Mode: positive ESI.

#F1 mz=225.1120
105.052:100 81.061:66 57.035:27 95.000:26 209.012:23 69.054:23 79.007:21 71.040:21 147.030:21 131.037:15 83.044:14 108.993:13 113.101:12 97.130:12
Composition C12H17O4+; not identified further. A better scan would help confirm this. Observed at 15.7 min.

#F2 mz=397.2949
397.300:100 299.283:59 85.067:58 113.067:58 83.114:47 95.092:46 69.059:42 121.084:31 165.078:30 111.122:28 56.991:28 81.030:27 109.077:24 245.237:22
Not annotated. Observed at 15.7 min.

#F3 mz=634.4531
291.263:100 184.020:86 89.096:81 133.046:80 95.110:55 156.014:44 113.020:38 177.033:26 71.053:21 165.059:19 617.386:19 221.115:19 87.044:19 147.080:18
No annotation. Observed at 15.8 min.

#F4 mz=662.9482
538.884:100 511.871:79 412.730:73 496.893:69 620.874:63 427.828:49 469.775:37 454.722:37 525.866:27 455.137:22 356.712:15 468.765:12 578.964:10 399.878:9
Likely inorganic or metal-containing ion. (p = 0.65). Observed at 15.8 min.

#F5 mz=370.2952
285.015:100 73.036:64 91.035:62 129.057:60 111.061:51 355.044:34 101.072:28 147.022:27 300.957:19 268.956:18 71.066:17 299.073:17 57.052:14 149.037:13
Tentative composition C21H40NO4+. Much of the strong signal is not assigned to this ion. Observed at 15.8 min.

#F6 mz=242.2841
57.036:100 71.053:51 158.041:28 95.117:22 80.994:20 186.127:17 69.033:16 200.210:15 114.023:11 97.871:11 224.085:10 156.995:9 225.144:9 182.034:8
Tentative composition C16H36N+. Observed at 15.8 min.

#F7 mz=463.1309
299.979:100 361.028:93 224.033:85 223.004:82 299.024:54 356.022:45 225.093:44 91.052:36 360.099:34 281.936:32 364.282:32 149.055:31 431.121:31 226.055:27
Tentative composition C23H22F3N2O3S+. A better scan would help confirm this. Observed at 15.8 min.

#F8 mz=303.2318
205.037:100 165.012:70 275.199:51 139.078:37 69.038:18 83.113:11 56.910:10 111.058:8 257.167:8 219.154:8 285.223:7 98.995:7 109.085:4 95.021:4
Tentative composition C20H31O2+. Observed at 15.8 min.

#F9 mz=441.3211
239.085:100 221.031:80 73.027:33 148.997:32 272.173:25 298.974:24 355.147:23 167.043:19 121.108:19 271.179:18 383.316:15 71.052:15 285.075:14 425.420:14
Composition C25H45O6+; not identified further. A better scan would help confirm this. Much of the strong signal is not assigned to this ion. Observed at 15.8 min.

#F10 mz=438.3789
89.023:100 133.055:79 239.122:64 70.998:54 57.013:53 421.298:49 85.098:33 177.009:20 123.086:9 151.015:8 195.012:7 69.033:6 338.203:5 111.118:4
Composition C23H52NO6+; not identified further. A better scan would help confirm this. Much of the strong signal is not assigned to this ion. Observed at 15.8 min.

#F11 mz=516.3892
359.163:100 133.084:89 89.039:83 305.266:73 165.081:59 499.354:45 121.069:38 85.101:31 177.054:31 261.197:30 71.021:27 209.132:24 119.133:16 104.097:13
Composition C28H54NO7+; not identified further. A better scan would help confirm this. Much of the strong signal is not assigned to this ion. Observed at 15.8 min.

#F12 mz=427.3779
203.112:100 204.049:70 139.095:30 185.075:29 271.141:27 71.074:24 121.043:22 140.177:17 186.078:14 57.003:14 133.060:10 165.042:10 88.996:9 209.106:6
Composition C26H51O4+; not identified further. A better scan would help confirm this. Much of the strong signal is not assigned to this ion. Observed at 15.8 min.

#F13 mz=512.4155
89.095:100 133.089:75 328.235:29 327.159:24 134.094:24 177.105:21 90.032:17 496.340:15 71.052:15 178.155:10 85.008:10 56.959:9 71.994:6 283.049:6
Tentative composition C26H58NO8+. (p = 0.54). Observed at 15.8 min.
Peak formulas, by exact mass: 89.095 = C5H13O+

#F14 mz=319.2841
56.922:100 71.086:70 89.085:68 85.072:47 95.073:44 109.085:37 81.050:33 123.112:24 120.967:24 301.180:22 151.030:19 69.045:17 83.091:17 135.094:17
Not annotated. Observed at 15.8 min.

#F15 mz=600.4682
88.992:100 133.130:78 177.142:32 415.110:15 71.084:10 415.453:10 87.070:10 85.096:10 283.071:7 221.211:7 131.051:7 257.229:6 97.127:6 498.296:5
Tentative composition C30H66NO10+. A better scan would help confirm this. Much of the strong signal is not assigned to this ion. Observed at 15.8 min.

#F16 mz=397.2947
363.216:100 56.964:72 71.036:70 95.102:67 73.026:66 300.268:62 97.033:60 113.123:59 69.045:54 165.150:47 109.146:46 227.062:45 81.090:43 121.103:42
Composition C23H41O5+; not identified further. A better scan would help confirm this. Much of the strong signal is not assigned to this ion. Observed at 15.8 min.

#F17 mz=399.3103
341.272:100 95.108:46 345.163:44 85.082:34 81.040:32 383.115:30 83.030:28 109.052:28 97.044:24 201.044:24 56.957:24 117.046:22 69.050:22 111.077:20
Composition C23H43O5+; not identified further. A better scan would help confirm this. Much of the strong signal is not assigned to this ion. Observed at 15.8 min.

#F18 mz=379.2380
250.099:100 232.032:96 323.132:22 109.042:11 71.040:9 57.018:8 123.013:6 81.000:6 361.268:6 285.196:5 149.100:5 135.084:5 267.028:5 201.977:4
Tentative composition C24H31N2O2+. Observed at 15.8 min.

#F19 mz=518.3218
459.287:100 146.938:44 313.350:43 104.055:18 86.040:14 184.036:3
Composition C24H50NNaO7P+; not identified further. A better scan would help confirm this. Observed at 15.8 min.

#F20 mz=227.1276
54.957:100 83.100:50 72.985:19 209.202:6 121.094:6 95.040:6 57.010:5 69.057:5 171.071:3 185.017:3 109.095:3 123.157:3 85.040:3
Composition C12H19O4+; not identified further. A better scan would help confirm this. Much of the strong signal is not assigned to this ion. Observed at 15.8 min.

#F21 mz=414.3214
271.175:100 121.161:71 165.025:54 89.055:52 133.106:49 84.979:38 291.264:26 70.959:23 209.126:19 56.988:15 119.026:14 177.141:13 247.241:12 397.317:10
Composition C23H44NO5+; not identified further. A better scan would help confirm this. Much of the strong signal is not assigned to this ion. Observed at 15.8 min.

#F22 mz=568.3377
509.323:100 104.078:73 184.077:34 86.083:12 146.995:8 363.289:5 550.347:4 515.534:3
Tentative composition C28H52NNaO7P+. A better scan would help confirm this. Observed at 15.8 min.

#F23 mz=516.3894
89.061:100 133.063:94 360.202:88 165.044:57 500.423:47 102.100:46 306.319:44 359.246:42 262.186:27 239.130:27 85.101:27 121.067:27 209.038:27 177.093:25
Composition C28H54NO7+; not identified further. A better scan would help confirm this. Much of the strong signal is not assigned to this ion. Observed at 15.8 min.

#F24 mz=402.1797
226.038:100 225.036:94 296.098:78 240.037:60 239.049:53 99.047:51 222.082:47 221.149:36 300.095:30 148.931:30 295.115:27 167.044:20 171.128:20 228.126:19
No confident match or formula. Observed at 15.8 min.

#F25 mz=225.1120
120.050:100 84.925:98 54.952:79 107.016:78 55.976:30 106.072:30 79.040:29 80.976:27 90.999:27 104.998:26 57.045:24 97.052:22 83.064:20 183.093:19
Composition C12H17O4+; not identified further. A better scan would help confirm this. Much of the strong signal is not assigned to this ion. Observed at 15.8 min.

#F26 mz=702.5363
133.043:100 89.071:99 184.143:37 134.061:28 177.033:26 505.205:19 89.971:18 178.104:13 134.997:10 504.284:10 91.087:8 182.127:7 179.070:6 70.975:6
Composition C35H76NO12+; not identified further. A better scan would help confirm this. Much of the strong signal is not assigned to this ion. Observed at 15.8 min.

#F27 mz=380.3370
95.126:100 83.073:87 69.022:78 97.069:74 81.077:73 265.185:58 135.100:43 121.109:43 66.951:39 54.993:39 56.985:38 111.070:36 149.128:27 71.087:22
Composition C20H46NO5+; not identified further. A better scan would help confirm this. Much of the strong signal is not assigned to this ion. Observed at 15.8 min.

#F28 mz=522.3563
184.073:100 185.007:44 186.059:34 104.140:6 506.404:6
Tentative composition C26H53NO7P+. (p = 0.69). Observed at 15.8 min.
Peak formulas, by exact mass: 184.073 = C5H15NO4P+

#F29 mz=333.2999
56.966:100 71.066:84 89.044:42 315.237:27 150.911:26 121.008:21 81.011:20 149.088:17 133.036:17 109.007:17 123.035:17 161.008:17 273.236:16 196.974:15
Composition C19H41O4+; not identified further. A better scan would help confirm this. Much of the strong signal is not assigned to this ion. Observed at 15.8 min.

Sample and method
Source: Homo sapiens
MS platform: Orbitrap Eclipse
Study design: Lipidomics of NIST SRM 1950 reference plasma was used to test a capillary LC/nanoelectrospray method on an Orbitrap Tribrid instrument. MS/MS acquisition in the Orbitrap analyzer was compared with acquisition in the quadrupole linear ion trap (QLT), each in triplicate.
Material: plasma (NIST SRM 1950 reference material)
Method: MS/MS in quadrupole linear ion trap
Title: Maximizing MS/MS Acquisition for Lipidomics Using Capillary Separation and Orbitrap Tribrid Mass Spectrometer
